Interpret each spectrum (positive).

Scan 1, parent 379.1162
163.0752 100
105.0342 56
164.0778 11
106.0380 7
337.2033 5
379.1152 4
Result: Ion C20H20NaO6+, likely [M+Na]+ of C20H20O6; structure open. A better scan would help confirm this. Elutes at 6.6 min.
Peak formulas, by exact mass: 105.0342 C7H5O+ | 379.1152 C20H20NaO6+ (precursor)

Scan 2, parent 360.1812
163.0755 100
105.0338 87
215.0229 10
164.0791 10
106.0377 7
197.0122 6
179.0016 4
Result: [M+NH4]+ of C20H22O5; best candidate, uncertain: Di(propylene glycol) dibenzoate, CC(COCC(C)OC(=O)c1ccccc1)OC(=O)c1ccccc1. Elutes at 6.7 min.
Candidates for C20H22O5 [M+NH4]+, with the chance of each: Di(propylene glycol) dibenzoate, CC(COCC(C)OC(=O)c1ccccc1)OC(=O)c1ccccc1, p=0.62 | 2-(2-benzoyloxypropoxy)propyl benzoate, CC(COC(=O)c1ccccc1)OCC(C)OC(=O)c1ccccc1, p=0.14 | 2-(1-benzoyloxypropan-2-yloxy)propyl benzoate, CC(COC(=O)c1ccccc1)OC(C)COC(=O)c1ccccc1, p=0.06 | 3-(3-benzoyloxypropoxy)propyl benzoate, O=C(OCCCOCCCOC(=O)c1ccccc1)c1ccccc1, p=0.04 | other, p=0.14
Peak formulas, by exact mass: 105.0338 C7H5O+ | 163.0755 C10H11O2+

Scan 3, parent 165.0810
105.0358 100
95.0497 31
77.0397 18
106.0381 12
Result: Ion formula probably C10H11O2+. The selected precursor is its M+2 isotope peak. Elutes at 6.7 min.

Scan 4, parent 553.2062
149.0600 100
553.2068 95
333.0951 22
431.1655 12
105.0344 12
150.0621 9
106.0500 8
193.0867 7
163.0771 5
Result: Ion C28H34NaO10+, likely [M+Na]+ of C28H34O10; structure open. Elutes at 6.8 min.
Candidates for C28H34O10 [M+Na]+, with the chance of each: bis[2-(2-benzoyloxyethoxy)ethyl] hexanedioate, O=C(CCCCC(=O)OCCOCCOC(=O)c1ccccc1)OCCOCCOC(=O)c1ccccc1, p=0.30 | other, p=0.70
Peak formulas, by exact mass: 105.0344 C7H5O+ | 149.0600 C9H9O2+ | 163.0771 C10H11O2+ | 193.0867 C11H13O3+ | 431.1655 C21H28NaO8+ | 553.2068 C28H34NaO10+ (precursor)

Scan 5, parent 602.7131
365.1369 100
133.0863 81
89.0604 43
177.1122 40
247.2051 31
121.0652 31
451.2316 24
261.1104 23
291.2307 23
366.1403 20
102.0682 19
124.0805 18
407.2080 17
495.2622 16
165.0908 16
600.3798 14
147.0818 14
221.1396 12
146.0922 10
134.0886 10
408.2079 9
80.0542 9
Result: Small ions: 89.0604 C4H9O2+. Commonly read as 89.0604 (polyethylene glycol unit), though other structures fit. Formula: undetermined. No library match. Elutes at 6.8 min.

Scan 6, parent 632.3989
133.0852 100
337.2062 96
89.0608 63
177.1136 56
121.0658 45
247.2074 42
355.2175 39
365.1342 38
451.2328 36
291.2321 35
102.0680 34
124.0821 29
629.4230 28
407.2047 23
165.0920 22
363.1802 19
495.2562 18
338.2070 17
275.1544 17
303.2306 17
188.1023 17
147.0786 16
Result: Small ions: 89.0608 C4H9O2+. Commonly read as 89.0608 (polyethylene glycol unit), though other structures fit. Formula: undetermined. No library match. Elutes at 6.9 min.

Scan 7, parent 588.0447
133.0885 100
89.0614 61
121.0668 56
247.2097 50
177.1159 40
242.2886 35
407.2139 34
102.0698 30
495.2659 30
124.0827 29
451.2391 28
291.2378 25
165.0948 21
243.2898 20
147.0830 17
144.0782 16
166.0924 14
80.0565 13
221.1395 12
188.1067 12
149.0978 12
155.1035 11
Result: Small ions: 89.0614 C4H9O2+. Commonly read as 89.0614 (polyethylene glycol unit), though other structures fit. Formula: undetermined. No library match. Elutes at 6.9 min.

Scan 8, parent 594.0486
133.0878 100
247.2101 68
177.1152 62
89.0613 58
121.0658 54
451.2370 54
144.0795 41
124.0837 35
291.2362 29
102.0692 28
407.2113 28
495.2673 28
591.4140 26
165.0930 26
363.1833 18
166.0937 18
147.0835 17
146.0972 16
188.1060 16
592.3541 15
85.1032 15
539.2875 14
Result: Small ions: 89.0613 C4H9O2+, 85.1032 C6H13+. Commonly read as 89.0613 (polyethylene glycol unit), though other structures fit. Formula: undetermined. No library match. Elutes at 6.9 min.

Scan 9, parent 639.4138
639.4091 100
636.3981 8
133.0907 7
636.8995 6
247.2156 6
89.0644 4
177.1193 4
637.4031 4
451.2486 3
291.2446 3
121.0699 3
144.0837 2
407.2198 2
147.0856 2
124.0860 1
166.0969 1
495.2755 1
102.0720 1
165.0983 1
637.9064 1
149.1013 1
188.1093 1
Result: Ion formula probably C33H60NaO10+. A better scan would help confirm this. Elutes at 7.0 min.

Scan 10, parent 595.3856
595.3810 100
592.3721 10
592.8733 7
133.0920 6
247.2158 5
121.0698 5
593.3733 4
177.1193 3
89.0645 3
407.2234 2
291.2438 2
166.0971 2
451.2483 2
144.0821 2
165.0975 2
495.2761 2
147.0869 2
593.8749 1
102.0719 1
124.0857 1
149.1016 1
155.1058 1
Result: Ion formula probably C31H56NaO9+. A better scan would help confirm this. Elutes at 7.0 min.

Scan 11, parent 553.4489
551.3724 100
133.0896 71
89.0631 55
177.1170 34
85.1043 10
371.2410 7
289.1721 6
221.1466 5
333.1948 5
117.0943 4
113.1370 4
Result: Ion formula probably C28H61N2O8+. This ion alone may not settle the call. Much of the strong signal is not assigned to this ion. Elutes at 7.2 min.

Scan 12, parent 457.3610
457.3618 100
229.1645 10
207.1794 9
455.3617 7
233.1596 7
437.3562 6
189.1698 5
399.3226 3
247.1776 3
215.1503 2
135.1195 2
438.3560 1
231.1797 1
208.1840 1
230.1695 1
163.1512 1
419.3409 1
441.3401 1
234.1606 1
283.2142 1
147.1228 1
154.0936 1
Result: Losses from the precursor: HF to 437.3562. Formula: undetermined. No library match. Elutes at 7.6 min.

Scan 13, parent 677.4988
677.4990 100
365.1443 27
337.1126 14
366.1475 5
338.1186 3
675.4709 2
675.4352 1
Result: Ion formula probably C40H69O8+. This ion alone may not settle the call. Elutes at 7.7 min.

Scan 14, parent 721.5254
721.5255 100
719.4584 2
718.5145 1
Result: Ion formula probably C40H74NaO9+. This ion alone may not settle the call. Elutes at 7.7 min.

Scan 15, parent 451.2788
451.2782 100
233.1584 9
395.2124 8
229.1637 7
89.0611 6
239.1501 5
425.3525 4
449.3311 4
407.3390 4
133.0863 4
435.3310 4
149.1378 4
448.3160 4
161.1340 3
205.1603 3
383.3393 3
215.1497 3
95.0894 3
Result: Ion formula probably C27H40NaO4+. This ion alone may not settle the call. Elutes at 7.8 min.

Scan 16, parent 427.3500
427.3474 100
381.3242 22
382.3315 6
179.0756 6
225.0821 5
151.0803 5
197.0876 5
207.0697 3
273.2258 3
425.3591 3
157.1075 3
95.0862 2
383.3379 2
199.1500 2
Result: Losses from the precursor: CH3NO to 382.3315. Small ions: 95.0862 C7H11+. Formula: undetermined. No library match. Elutes at 7.9 min.

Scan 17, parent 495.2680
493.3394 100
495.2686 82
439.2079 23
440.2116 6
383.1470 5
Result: The ion is C30H40O4P+. A better scan would help confirm this. Elutes at 8.0 min.

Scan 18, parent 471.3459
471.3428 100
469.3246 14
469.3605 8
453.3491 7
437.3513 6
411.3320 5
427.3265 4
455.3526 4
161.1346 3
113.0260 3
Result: Ion formula probably C30H47O4+. A better scan would help confirm this. Elutes at 8.1 min.

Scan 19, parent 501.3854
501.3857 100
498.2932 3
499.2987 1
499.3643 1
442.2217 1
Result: Ion formula probably C32H51O4+. The selected precursor is its M+2 isotope peak. Elutes at 8.1 min.

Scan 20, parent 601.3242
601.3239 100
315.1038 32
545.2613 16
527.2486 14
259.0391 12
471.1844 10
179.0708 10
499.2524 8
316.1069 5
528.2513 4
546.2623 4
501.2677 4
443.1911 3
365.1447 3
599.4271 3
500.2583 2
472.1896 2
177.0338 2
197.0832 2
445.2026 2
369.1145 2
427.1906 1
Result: Losses from the precursor: C4H8 to 545.2613. Ranked ion formulas (unconfirmed): C30H49O12+ (97% of fragment height). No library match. Elutes at 8.2 min.

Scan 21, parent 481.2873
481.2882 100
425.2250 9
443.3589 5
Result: Ion formula probably C32H37N2O2+. A better scan would help confirm this. Elutes at 8.2 min.
Candidates for C32H36N2O2 [M+H]+, with the chance of each: 4-[4-(4-butoxyanilino)phenyl]-N-(4-butoxyphenyl)aniline, CCCCOc1ccc(Nc2ccc(-c3ccc(Nc4ccc(OCCCC)cc4)cc3)cc2)cc1, p=0.06 | CCCCn1c2cc3c(=O)c4c(C)cc(C)cc4n(CCCC)c3cc2c(=O)c2c(C)cc(C)cc21, p=0.05 | 2,5,9-tributyl-12H-quinolino[2,3-b]acridine-7,14-dione, CCCCc1ccc2[nH]c3cc4c(=O)c5cc(CCCC)ccc5n(CCCC)c4cc3c(=O)c2c1, p=0.03 | other, p=0.86
Peak formulas, by exact mass: 425.2250 C28H29N2O2+ | 481.2882 C32H37N2O2+ (precursor)

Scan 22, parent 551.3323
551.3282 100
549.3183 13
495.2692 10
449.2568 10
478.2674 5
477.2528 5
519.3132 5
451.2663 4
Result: Ion C33H44FN2O4+, likely [M+H]+ of C33H43FN2O4; structure open. A better scan would help confirm this. Elutes at 8.4 min.
Candidates for C33H43FN2O4 [M+H]+, with the chance of each: Cc1nc2c(cc(C3CCC(C)(C)CC3)n2C)c(-c2cc(F)c3c(c2C)CCCO3)c1C(OC(C)(C)C)C(=O)O, p=0.27 | other, p=0.73
Peak formulas, by exact mass: 477.2528 C29H34FN2O3+ | 495.2692 C29H36FN2O4+ | 551.3282 C33H44FN2O4+ (precursor)

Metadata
Species: Homo sapiens
MS platform: maXis
Preparation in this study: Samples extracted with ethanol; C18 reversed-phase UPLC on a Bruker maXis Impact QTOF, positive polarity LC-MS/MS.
Method: C18 RP-UPLC maXis Impact positive mode
Clinical group: healthy late preterm infant
Material: skin swab
Repository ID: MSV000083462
